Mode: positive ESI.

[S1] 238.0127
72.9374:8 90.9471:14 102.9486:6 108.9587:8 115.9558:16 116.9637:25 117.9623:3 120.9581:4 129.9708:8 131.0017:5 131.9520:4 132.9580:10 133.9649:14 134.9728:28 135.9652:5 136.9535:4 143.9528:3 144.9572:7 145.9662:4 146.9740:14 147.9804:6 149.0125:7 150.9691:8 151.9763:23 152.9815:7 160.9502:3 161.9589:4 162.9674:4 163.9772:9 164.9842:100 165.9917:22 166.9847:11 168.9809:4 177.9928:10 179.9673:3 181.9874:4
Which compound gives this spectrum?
Likely inorganic or metal-containing ion. Estimated probability 0.80. Elutes at 12.4 min.

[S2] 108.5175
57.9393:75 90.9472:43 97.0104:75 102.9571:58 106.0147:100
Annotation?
Likely inorganic or metal-containing ion. A better scan would help confirm this. Estimated probability 0.78. Elutes at 12.2 min.

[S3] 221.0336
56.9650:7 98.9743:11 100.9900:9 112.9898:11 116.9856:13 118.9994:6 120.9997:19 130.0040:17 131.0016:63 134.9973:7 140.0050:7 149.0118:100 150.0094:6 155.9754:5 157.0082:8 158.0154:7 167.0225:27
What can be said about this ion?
Probably not a sample metabolite as such: calcium adduct ion, CaC6H13O6+. Estimated probability 0.74. Elutes at 12.3 min.

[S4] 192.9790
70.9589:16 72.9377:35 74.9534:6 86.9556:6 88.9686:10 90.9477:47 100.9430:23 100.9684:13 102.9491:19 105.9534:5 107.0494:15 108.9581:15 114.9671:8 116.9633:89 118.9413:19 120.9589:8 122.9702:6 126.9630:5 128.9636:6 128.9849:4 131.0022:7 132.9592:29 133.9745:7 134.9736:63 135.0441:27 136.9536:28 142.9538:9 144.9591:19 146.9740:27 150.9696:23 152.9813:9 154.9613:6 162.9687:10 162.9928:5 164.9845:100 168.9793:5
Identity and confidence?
Likely inorganic or metal-containing ion. Estimated probability 0.80. Elutes at 12.4 min.

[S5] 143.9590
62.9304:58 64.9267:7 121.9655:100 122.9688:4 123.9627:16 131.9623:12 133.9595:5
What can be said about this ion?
Likely inorganic or metal-containing ion. Estimated probability 0.80. Elutes at 11.1 min.

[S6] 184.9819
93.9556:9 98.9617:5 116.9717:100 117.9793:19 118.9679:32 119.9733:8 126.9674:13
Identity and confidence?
Likely inorganic or metal-containing ion. Estimated probability 0.80. Elutes at 11.1 min.

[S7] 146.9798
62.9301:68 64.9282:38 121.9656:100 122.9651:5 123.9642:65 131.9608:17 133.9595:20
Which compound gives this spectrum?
Likely inorganic or metal-containing ion. Estimated probability 0.80. Elutes at 11.7 min.

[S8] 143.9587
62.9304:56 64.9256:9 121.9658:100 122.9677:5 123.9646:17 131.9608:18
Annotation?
Likely inorganic or metal-containing ion. Estimated probability 0.80. Elutes at 11.6 min.

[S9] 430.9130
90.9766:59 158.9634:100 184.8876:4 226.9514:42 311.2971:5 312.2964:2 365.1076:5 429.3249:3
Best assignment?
Probably not a sample metabolite as such: salt cluster ion, C6H6O12Na7+. Estimated probability 0.84. Elutes at 12.1 min.

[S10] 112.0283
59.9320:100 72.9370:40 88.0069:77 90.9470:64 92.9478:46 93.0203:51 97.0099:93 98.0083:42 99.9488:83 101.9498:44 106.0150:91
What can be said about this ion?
Likely inorganic or metal-containing ion. A better scan would help confirm this. Estimated probability 0.69. Elutes at 12.3 min.

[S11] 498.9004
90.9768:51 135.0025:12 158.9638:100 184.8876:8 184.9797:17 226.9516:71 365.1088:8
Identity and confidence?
Probably not a sample metabolite as such: salt cluster ion, C7H3O10F6Na6+. Estimated probability 0.96. Elutes at 12.1 min.

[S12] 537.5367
90.9767:2 129.9872:9 132.9872:4 135.0033:10 184.9809:3 197.9751:2 226.9499:2 254.2483:2 265.9654:2 281.2953:15[C18H37N2+] 282.2183:3 282.2793:100[C18H36NO+] 283.2803:19 284.2839:4 299.3062:24[C18H39N2O+] 300.3112:3 537.5380:3[C34H69N2O2+ precursor]
Which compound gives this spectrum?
Tentatively N-[2-(hexadecanoylamino)ethyl]hexadecanamide, CCCCCCCCCCCCCCCC(=O)NCCNC(=O)CCCCCCCCCCCCCCC or a related isomer (C34H68N2O2, [M+H]+). A better scan would help confirm this. Estimated probability 0.63. Elutes at 11.5 min.
Possible structures for C34H68N2O2 [M+H]+ (probability): N-[2-(hexadecanoylamino)ethyl]hexadecanamide, CCCCCCCCCCCCCCCC(=O)NCCNC(=O)CCCCCCCCCCCCCCC 0.63 | other 0.37

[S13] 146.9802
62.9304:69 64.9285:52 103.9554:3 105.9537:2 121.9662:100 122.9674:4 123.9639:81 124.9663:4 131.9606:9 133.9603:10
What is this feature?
Likely inorganic or metal-containing ion. Estimated probability 0.80. Elutes at 12.1 min.

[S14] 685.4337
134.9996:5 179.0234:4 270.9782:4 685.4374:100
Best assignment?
[M+Na]+ of C42H63O4P; best candidate, uncertain: Tris(2,4-di-tert-butylphenyl)phosphate, CC(C)(C)c1ccc(OP(=O)(Oc2ccc(C(C)(C)C)cc2C(C)(C)C)Oc2ccc(C(C)(C)C)cc2C(C)(C)C)c(C(C)(C)C)c1. This ion alone may not settle the call. Estimated probability 0.64. Elutes at 11.3 min.

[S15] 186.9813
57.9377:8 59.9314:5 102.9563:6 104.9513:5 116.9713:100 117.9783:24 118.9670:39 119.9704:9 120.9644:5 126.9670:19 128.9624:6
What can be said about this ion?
Likely inorganic or metal-containing ion. Estimated probability 0.80. Elutes at 10.9 min.

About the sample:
Source given for the study: food metagenome
Mass spectrometer: maXis
Method: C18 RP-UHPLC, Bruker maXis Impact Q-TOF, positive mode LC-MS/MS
Extract: ethanol
Material: food and beverage
Data set: Global Foodomics dataset 3500
